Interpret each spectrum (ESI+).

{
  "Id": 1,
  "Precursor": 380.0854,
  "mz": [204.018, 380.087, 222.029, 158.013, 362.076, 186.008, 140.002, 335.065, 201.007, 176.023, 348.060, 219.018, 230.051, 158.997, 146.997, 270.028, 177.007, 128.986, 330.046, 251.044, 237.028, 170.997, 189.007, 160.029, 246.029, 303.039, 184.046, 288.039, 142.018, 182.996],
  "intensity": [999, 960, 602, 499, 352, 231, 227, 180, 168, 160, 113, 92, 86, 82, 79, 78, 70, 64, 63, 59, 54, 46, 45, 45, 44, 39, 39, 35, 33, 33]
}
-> Mass differences fit H2O to 362.076, CH4O to 348.060, CH3NO to 335.065. Ranked ion formulas (unconfirmed): C15H20NNaO7P+ 0.41. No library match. Retention 83 s.

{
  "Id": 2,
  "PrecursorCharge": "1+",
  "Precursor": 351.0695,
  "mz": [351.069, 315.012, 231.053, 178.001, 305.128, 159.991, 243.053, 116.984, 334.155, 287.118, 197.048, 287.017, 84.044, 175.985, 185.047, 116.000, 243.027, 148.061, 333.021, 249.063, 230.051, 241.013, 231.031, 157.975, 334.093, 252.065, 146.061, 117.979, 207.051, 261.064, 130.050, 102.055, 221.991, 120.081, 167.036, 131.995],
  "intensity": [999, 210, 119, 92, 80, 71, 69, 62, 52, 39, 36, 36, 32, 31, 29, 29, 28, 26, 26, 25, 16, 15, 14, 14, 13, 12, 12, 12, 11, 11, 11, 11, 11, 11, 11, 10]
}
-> Likely metal adduct ion. Estimated probability 0.51. Retention 81 s.

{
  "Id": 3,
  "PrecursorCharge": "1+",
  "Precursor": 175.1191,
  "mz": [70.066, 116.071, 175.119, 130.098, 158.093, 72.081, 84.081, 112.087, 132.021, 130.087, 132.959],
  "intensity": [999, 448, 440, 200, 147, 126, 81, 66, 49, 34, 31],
  "ann": ["C4H8N+", "C5H10NO2+", "C6H15N4O2+ precursor", "C5H12N3O+", "C6H12N3O2+", "C4H10N+", "C5H10N+", "C5H10N3+", "", "", ""]
}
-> [M+H]+ of C6H14N4O2, probably Arginine, NC(N)=NCCCC(N)C(=O)O. Likely class: Carboxylic acids and derivatives. Estimated probability 0.83. Retention 81 s.
Candidates for C6H14N4O2 [M+H]+, with the chance of each: Arginine, NC(N)=NCCCC(N)C(=O)O: 0.83; none of these: 0.17

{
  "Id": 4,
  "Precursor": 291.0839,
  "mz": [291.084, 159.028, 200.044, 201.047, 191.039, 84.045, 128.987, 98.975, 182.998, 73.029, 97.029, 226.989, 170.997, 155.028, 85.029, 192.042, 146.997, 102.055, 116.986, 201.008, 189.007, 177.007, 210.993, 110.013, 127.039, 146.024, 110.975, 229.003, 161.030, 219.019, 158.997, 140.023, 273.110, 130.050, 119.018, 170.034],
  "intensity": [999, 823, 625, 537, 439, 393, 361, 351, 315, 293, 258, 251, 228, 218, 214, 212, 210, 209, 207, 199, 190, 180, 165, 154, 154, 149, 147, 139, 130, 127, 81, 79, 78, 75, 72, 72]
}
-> Fragments with one fitting formula: 130.050 C5H8NO3+, 127.039 C6H7O3+, 102.055 C4H8NO2+, 97.029 C5H5O2+, 85.029 C4H5O2+, 84.045 C4H6NO+, 73.029 C3H5O2+. Often a marker: 84.045 (glutamate or glutamine fragment); isomers are possible. No confident formula. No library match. Retention 80 s.

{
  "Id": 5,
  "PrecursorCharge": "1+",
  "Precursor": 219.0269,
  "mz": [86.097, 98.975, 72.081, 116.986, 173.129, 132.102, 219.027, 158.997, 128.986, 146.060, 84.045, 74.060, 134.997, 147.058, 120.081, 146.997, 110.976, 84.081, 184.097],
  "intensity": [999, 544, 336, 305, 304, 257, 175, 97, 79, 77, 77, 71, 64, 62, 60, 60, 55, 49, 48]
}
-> Fragments with one fitting formula: 84.045 C4H6NO+, 74.060 C3H8NO+. No confident formula. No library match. Retention 80 s.

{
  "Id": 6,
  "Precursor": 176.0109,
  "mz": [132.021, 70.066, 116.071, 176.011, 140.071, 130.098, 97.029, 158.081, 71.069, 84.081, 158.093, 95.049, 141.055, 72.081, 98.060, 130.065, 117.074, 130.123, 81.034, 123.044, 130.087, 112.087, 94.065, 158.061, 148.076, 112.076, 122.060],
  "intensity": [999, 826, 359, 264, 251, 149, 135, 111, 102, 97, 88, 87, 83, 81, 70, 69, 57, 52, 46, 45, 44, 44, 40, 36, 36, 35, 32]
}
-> Mass differences fit CO2 to 132.021. Fragments with one fitting formula: 97.029 C5H5O2+, 95.049 C6H7O+. No confident formula. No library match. Retention 81 s.

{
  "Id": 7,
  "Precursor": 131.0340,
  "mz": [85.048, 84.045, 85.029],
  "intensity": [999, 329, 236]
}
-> Ion C5H7O4+, likely [M+H]+ of C5H6O4; structure open. Some main peaks are unassigned, so the spectrum may be mixed. Retention 82 s.

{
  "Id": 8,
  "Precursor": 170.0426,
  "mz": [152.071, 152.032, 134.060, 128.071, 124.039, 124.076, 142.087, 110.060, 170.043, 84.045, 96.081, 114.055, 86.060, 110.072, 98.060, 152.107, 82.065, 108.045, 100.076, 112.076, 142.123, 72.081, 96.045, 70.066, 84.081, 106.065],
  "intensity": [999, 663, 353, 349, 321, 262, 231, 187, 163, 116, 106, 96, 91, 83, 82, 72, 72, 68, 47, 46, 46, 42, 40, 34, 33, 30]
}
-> Ion formula C5H9NNaO4+; adduct and structure open. Retention 84 s.

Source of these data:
Sample origin: Solanum lycopersicum
Mass spectrometer: Q Exactive
Preparation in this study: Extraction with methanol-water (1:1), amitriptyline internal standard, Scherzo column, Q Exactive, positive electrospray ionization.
Sample: extract: methanol-water (1:1); material: Placenta; method: Scherzo column, positive ESI, Q Exactive
Dataset: Tomato Endophyte Positive Mode
Keywords: Tomato, Endophyte
